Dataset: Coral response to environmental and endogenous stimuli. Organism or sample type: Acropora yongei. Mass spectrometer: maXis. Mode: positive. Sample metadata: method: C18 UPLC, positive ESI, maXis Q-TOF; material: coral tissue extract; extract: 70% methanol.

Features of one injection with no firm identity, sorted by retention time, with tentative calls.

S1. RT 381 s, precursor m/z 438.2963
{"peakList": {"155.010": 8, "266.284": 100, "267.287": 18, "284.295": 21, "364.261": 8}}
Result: Likely the lipid LPE O-16:1 (C21H44NO6P, [M+H]+). This scan alone may not settle the call.
Peak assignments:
155.010: C3H8O5P+
266.284: C18H36N+
284.295: C18H38NO+
364.261: C18H39NO4P+ loss of C3H6O2

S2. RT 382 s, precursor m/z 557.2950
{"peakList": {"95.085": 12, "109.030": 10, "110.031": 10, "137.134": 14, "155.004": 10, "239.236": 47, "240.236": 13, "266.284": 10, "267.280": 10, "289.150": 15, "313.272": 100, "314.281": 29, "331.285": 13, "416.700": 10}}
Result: Ion C25H49O11S+, likely [M+H]+ of C25H48O11S; structure open. This scan alone may not settle the call.
Peak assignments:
95.085: C7H11+
109.030: C6H5O2+
137.134: C10H17+
239.236: C16H31O+
289.150: C14H25O4S+
313.272: C19H37O3+
331.285: C19H39O4+

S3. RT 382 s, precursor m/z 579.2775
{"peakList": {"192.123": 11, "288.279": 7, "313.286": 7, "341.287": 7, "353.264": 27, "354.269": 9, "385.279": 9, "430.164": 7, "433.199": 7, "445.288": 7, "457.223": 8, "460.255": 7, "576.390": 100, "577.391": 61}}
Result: Best ion formula, uncertain: C25H48NaO11S+. This scan alone may not settle the call. Some main peaks are unassigned, so the spectrum may be mixed.

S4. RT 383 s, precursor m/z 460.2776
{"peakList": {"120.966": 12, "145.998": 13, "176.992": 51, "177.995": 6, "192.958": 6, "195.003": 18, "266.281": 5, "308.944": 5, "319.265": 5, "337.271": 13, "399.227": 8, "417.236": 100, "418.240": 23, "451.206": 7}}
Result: A weak lead: LPE O-16:1, C21H44NO6P, [M+Na]+.
Peak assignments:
145.998: C2H6NNaO3P+
176.992: C3H7NaO5P+
337.271: C19H38NaO3+
399.227: C19H37NaO5P+ loss of C2H7NO
417.236: C19H39NaO6P+ loss of C2H5N

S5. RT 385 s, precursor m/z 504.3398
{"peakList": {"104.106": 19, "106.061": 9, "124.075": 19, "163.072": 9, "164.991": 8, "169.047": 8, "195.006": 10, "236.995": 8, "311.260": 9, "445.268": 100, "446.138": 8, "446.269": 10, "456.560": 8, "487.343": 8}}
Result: A weak lead: LPC O-16:0, C24H52NO6P, [M+Na]+. This scan alone may not settle the call.
Peak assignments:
104.106: C5H14NO+
164.991: C2H7NaO5P+
311.260: C19H35O3+
445.268: C21H43NaO6P+ loss of C3H9N

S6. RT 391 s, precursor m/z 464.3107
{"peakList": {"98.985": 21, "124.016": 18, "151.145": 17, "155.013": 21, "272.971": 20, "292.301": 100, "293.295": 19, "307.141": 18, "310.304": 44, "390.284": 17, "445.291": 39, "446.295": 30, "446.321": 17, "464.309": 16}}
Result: Best ion formula, uncertain: C23H47NO6P+. This scan alone may not settle the call.

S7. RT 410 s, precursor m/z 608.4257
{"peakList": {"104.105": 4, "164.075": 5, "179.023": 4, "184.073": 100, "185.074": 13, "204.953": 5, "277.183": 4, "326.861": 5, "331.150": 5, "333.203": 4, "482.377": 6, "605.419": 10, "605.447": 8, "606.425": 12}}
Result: Likely the lipid PC 23:0 (C31H62NO8P, [M+H]+).
Peak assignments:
104.105: C5H14NO+
184.073: C5H15NO4P+
333.203: C20H29O4+
482.377: C28H53NO3P+

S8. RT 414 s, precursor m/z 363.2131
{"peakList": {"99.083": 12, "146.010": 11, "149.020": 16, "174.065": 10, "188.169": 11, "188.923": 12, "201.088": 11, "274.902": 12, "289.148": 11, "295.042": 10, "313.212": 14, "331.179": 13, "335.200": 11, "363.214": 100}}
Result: Best ion formula, uncertain: C19H32NaO5+. This ion alone may not settle the call.

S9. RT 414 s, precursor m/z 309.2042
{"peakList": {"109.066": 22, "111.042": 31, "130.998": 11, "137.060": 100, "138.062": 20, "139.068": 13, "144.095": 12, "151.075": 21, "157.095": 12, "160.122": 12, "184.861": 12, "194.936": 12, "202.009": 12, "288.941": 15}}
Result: Best ion formula, uncertain: C18H29O4+. This scan alone may not settle the call.
Peak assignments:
109.066: C7H9O+
111.042: C6H7O2+
137.060: C8H9O2+
151.075: C9H11O2+
Candidates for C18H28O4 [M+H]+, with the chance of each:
5-O-Methylembelin, CCCCCCCCCCCC1=C(O)C(=O)C=C(OC)C1=O (0.17)
3-dodecyl-2,5-dihydroxycyclohexa-2,5-diene-1,4-dione, CCCCCCCCCCCCC1=C(O)C(=O)C=C(O)C1=O (0.06)
not listed (0.77)

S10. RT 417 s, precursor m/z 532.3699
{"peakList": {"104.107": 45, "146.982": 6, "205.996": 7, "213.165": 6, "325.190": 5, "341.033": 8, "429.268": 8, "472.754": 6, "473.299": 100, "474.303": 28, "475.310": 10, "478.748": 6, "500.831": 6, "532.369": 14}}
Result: Best ion formula, uncertain: C26H56NNaO6P+. Likely class: Glycerophospholipids.
Peak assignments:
104.107: C5H14NO+
146.982: C2H5NaO4P+
213.165: C16H21+
473.299: C23H47NaO6P+ loss of C3H9N
475.310: C23H49NaO6P+ loss of C3H7N
532.369: precursor

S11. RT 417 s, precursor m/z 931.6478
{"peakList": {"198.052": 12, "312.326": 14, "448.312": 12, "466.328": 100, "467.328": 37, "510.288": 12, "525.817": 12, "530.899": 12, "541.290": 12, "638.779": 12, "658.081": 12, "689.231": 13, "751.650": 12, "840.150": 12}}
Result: A weak lead: LPE O-18:1, C23H48NO6P, [2M+H]+. This ion alone may not settle the call.
Peak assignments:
198.052: C5H13NO5P+
312.326: C20H42NO+

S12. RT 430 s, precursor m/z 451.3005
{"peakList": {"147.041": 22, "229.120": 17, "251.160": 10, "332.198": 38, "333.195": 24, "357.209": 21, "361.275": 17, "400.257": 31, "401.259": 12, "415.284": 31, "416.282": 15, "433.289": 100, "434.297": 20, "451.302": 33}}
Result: Best ion formula, uncertain: C24H44NaO6+. This scan alone may not settle the call.
Peak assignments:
147.041: C7H8NaO2+
251.160: C13H24NaO3+
433.289: C24H42NaO5+ loss of H2O
451.302: precursor

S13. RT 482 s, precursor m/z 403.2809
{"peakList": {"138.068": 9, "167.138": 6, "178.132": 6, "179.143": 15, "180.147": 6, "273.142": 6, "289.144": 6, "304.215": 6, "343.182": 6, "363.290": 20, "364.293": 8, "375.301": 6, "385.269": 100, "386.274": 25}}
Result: Best ion formula, uncertain: C23H40NaO4+. This scan alone may not settle the call.
Peak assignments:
179.143: C12H19O+
289.144: C15H22NaO4+
385.269: C23H38NaO3+ loss of H2O

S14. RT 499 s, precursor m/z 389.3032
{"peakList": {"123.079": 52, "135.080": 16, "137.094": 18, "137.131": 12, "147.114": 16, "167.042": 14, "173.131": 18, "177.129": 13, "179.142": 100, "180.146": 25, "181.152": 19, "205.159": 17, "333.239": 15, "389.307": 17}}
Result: Ion formula C25H41O3+; adduct and structure open. This scan alone may not settle the call.
Peak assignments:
123.079: C8H11O+
135.080: C9H11O+
137.094: C9H13O+
137.131: C10H17+
173.131: C13H17+
177.129: C12H17O+
179.142: C12H19O+
205.159: C14H21O+
333.239: C21H33O3+ loss of C4H8
389.307: precursor

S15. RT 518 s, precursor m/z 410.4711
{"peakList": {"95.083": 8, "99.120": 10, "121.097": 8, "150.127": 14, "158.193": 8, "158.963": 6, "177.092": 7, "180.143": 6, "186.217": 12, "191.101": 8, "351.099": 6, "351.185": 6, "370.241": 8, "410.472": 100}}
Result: Best ion formula, uncertain: C28H60N+. This scan alone may not settle the call.

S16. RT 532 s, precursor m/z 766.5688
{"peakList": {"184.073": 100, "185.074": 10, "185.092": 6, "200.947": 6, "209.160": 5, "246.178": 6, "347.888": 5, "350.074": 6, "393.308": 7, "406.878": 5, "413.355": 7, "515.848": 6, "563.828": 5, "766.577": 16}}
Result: Best ion formula, uncertain: C44H81NO7P+.
Peak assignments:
184.073: C5H15NO4P+
185.092: C6H18O4P+
766.577: precursor

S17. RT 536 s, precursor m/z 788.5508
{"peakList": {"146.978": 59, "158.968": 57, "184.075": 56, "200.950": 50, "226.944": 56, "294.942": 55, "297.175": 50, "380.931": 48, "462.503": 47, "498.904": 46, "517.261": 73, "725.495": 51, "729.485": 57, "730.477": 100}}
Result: A weak lead: PC O-36:5, C44H80NO7P, [M+Na]+. This ion alone may not settle the call.
Peak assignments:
462.503: C32H64N+
729.485: C41H71NaO7P+ loss of C3H9N
730.477: C40H70NNaO7P+ loss of C4H10

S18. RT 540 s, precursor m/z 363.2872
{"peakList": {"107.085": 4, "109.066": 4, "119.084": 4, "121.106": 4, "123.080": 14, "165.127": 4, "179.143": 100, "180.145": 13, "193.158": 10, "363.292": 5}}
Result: Ion C23H39O3+, likely [M+H]+ of C23H38O3; structure open.
Peak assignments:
107.085: C8H11+
109.066: C7H9O+
119.084: C9H11+
123.080: C8H11O+
165.127: C11H17O+
179.143: C12H19O+
193.158: C13H21O+
363.292: precursor
Candidates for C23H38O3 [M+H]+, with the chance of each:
methyl 11-(3,4-dimethyl-5-pentylfuran-2-yl)undec-10-enoate, CCCCCc1oc(C=CCCCCCCCCC(=O)OC)c(C)c1C (0.39)
not listed (0.61)

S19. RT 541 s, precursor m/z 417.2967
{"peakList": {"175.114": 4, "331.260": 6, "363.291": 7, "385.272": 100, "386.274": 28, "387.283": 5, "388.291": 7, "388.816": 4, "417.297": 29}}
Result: Ion C24H42NaO4+, likely [M+Na]+ of C24H42O4; structure open. This scan alone may not settle the call.
Peak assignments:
385.272: C23H38NaO3+ loss of CH4O
387.283: C23H40NaO3+ loss of CH2O
417.297: precursor

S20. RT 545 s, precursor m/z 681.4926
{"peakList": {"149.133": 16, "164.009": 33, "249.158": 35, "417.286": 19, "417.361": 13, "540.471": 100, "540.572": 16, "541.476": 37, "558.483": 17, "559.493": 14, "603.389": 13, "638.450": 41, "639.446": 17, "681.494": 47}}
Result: A weak lead: PE-Cer 34:2;O2, C36H71N2O6P, [M+Na]+.
Peak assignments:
149.133: C11H17+
164.009: C2H8NNaO4P+
540.471: C34H63NNaO2+
638.450: C34H66NNaO6P+ loss of C2H5N
639.446: C33H65N2NaO6P+ loss of C3H6
681.494: precursor

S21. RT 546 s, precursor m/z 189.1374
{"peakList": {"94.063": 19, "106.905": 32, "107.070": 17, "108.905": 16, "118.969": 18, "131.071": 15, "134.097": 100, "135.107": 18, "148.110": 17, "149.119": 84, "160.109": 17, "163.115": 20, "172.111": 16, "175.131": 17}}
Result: Ion formula C12H17N2+; adduct and structure open. This scan alone may not settle the call.

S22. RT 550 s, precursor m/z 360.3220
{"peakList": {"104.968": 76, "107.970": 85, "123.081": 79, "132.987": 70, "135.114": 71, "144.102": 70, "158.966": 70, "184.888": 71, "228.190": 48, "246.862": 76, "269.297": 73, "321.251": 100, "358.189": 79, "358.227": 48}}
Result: Ion formula C22H43NNaO+; adduct and structure open. This ion alone may not settle the call. Some main peaks are unassigned, so the spectrum may be mixed.

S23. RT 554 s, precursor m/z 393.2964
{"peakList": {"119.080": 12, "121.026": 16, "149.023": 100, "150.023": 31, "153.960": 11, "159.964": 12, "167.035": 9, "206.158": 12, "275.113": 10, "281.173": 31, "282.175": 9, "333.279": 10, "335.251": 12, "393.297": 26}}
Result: Ion formula C22H42NaO4+; adduct and structure open. This scan alone may not settle the call.

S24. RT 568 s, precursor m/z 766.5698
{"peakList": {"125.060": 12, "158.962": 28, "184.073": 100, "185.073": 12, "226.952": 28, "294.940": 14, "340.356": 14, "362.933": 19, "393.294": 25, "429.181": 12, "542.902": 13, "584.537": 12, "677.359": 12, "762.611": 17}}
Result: Best ion formula, uncertain: C44H81NO7P+.

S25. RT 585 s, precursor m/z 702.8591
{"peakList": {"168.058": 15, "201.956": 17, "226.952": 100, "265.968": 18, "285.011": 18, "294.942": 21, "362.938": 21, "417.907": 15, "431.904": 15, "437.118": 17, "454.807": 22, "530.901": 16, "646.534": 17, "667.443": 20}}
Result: Reads as salt cluster ion (C7H14O21P2Na9+). This scan alone may not settle the call.

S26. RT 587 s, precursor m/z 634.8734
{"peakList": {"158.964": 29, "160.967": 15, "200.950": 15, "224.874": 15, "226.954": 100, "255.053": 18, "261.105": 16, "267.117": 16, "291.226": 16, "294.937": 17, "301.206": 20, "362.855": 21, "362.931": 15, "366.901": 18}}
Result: Likely inorganic or metal-containing ion. This scan alone may not settle the call.

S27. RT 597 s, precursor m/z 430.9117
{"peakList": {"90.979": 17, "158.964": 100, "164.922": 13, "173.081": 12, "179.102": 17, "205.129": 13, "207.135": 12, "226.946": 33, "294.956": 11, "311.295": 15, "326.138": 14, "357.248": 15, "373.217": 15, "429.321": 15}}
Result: Likely inorganic or metal-containing ion. This scan alone may not settle the call.

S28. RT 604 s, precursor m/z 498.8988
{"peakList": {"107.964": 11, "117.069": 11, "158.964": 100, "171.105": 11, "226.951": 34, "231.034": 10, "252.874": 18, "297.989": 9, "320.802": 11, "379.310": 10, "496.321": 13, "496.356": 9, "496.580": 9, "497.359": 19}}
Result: Likely inorganic or metal-containing ion. This scan alone may not settle the call.

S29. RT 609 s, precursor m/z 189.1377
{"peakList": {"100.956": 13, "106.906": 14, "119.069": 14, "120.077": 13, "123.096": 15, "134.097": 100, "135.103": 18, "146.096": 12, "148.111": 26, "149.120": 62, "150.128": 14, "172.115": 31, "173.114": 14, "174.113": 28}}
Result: Best ion formula, uncertain: C12H17N2+.
Peak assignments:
134.097: C9H12N+ loss of C3H5N
146.096: C10H12N+ loss of C2H5N
148.111: C10H14N+ loss of C2H3N
150.128: C10H16N+ loss of C2HN
Candidates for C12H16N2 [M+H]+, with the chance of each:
Ipidacrine, Nc1c2c(nc3c1CCC3)CCCC2 (0.24)
not listed (0.76)
